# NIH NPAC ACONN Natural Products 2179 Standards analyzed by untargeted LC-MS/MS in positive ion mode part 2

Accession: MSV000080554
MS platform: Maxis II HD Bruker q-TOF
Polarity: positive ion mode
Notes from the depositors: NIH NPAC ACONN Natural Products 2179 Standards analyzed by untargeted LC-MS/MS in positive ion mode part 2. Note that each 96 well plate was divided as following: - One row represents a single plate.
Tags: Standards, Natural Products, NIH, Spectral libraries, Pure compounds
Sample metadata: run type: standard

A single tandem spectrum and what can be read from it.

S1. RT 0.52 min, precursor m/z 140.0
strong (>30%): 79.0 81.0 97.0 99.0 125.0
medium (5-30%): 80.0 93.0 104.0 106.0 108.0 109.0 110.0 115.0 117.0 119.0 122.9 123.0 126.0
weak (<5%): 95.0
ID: Ion formula probably C2H7NO4P+. A better scan would help confirm this.
